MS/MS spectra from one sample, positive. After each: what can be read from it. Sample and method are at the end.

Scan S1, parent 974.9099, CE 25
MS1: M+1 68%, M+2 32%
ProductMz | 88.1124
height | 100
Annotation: Tentative composition C62H120NO6+. Likely class: Glycerolipids. RT = 17.1 min

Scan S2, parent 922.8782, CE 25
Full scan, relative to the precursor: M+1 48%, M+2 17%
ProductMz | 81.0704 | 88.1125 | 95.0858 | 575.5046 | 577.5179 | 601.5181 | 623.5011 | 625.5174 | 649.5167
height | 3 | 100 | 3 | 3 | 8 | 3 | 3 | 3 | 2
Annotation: Tentative composition C58H116NO6+. A better scan would help confirm this. RT = 17.1 min

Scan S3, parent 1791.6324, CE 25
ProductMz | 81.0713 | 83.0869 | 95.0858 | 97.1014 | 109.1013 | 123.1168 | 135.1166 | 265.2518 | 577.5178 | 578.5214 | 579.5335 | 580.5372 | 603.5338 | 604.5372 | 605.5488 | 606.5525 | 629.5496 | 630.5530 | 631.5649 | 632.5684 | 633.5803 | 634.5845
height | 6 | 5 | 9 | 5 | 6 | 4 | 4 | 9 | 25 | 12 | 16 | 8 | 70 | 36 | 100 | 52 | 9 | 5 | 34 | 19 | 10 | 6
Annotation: Ion formula C114H216NO12+; adduct and structure open. This ion alone may not settle the call. Some main peaks are unassigned, so the spectrum may be mixed. RT = 17.1 min

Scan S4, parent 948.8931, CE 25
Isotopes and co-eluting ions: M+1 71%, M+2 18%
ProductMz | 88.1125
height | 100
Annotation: Tentative composition C60H118NO6+. RT = 17.2 min

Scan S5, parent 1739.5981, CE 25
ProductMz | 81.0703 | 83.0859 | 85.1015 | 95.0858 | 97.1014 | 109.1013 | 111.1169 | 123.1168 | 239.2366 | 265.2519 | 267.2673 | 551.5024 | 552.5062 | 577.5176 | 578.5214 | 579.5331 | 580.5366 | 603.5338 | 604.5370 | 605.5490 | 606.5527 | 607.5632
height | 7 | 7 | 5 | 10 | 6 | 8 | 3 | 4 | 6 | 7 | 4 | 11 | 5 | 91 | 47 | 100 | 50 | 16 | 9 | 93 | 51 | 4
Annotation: Ion formula C110H212NO12+; adduct and structure open. This ion alone may not settle the call. Some main peaks are unassigned, so the spectrum may be mixed. RT = 17.2 min

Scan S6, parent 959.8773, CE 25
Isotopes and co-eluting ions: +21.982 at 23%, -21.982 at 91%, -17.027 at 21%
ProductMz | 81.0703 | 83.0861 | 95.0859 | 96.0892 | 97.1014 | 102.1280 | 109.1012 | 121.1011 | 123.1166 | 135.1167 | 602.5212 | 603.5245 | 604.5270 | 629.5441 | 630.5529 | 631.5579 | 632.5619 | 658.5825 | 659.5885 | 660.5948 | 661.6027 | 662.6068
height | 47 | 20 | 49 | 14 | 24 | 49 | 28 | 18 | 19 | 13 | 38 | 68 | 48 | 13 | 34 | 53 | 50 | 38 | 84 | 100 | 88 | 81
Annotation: Ion formula C61H116NO6+; adduct and structure open. Likely class: Glycerolipids. What was isolated is the M+1 isotope of that ion. RT = 17.2 min

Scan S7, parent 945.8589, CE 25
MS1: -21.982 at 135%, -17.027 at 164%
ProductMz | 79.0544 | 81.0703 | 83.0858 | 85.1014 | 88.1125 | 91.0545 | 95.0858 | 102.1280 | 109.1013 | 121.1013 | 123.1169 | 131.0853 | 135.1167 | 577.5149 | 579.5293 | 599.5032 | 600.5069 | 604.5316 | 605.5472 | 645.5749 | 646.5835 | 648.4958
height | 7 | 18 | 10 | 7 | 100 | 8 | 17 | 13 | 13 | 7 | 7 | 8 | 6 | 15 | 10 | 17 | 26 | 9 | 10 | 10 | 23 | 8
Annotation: Tentative composition C59H113N2O6+. This ion alone may not settle the call. RT = 17.2 min

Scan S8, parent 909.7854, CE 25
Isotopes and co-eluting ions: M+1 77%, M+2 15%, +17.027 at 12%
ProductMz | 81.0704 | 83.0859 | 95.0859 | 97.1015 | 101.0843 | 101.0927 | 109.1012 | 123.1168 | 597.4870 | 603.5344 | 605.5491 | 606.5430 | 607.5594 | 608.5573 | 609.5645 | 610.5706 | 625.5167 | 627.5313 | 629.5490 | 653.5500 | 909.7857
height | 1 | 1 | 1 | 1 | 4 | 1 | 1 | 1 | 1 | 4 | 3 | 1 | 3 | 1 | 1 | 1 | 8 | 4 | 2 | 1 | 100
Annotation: Main product ions: 627.5313 C39H72NaO4+, 625.5167 C39H70NaO4+, 95.0859 C7H11+, 81.0704 C6H9+. C57H106NaO6+; most likely C57H106O6 as [M+Na]+. No structure assigned. Likely class: Glycerolipids. RT = 17.2 min

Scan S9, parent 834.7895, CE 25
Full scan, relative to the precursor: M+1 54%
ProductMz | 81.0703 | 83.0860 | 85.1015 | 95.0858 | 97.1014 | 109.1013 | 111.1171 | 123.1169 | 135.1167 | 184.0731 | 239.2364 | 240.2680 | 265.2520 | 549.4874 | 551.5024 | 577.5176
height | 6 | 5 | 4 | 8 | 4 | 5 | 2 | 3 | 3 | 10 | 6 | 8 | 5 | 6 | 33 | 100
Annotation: Fragments: 577.5176 C37H69O4+, 551.5024 C35H67O4+. Tentative composition C53H104NO5+. RT = 17.2 min

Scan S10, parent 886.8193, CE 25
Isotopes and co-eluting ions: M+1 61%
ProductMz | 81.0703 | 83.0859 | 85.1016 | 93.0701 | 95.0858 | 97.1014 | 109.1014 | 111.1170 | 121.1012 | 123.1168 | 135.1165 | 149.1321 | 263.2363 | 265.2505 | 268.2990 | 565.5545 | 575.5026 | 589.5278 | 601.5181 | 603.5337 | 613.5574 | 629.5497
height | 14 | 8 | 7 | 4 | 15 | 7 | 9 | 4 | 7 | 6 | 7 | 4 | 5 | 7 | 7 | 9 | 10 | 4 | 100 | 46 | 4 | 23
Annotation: C57H108NO5+; most likely C57H104O5 as [M+NH4]+. No structure assigned. RT = 17.2 min

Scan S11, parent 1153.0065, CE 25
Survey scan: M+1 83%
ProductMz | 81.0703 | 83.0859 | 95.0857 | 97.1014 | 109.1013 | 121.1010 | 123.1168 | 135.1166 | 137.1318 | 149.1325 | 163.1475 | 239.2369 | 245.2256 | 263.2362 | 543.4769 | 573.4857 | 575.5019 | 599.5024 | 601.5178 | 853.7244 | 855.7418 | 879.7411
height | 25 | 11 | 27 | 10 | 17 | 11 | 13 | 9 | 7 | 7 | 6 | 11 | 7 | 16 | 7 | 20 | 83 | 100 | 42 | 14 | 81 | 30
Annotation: Fragments: 879.7411 C57H99O6+, 855.7418 C55H99O6+, 95.0857 C7H11+. Tentative composition C73H134NO8+. RT = 17.2 min

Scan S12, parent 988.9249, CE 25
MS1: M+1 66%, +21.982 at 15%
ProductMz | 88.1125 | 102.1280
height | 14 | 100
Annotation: Tentative composition C63H122NO6+. RT = 17.2 min

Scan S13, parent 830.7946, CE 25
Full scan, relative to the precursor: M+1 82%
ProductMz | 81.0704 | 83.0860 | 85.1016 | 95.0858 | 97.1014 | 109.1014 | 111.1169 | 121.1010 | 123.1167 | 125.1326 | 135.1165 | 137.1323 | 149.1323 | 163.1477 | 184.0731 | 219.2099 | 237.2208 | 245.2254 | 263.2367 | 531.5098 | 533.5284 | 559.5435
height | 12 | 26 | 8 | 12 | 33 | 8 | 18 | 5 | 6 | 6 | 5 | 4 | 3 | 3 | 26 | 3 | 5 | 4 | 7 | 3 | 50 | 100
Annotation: Small ions: 111.1169 C8H15+, 97.1014 C7H13+, 95.0858 C7H11+, 83.0860 C6H11+, 81.0704 C6H9+. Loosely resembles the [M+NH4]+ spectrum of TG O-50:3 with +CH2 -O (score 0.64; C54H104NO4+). RT = 17.3 min

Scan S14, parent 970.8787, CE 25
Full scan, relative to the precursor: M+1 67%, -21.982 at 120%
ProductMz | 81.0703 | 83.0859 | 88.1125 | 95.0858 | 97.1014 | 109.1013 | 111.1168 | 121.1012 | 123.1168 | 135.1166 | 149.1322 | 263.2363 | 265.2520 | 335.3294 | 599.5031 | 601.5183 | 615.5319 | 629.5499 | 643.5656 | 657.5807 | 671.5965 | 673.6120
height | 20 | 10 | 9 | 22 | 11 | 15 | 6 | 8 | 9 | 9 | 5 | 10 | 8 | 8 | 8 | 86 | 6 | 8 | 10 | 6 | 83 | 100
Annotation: Assigned ions: 673.6120 C44H81O4+, 671.5965 C44H79O4+, 601.5183 C39H69O4+, 95.0858 C7H11+. Tentative composition C62H116NO6+. RT = 17.3 min

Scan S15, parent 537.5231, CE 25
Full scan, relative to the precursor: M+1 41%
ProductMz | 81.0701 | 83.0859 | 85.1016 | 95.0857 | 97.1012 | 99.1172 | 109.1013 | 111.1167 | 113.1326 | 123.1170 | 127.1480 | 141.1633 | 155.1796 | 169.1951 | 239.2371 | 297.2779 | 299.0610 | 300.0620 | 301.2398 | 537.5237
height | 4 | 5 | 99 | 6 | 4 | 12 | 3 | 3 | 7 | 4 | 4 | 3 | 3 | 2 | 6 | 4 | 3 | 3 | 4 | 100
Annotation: Tentative formulas, best first: C35H69O3+ (82% of fragment height). If right, neutral C35H68O3, [M+H]+. Under C35H69O3+: peaks explained: 113.1326 C8H17+, 99.1172 C7H15+, 85.1016 C6H13+. RT = 17.3 min

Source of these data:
Species: Mus musculus
Acquired on: Thermo Q Exactive Plus Orbitrap
Sample: genotype: wild type; treatment: 24 h fasting then N-acetylcysteine; method: positive mode, reversed phase C18; material: liver; time: 3 h NAC; chromatography: Reversed phase; ACQUITY UPLC CSH C18 (100 x 2.1mm,1.7um)
Study: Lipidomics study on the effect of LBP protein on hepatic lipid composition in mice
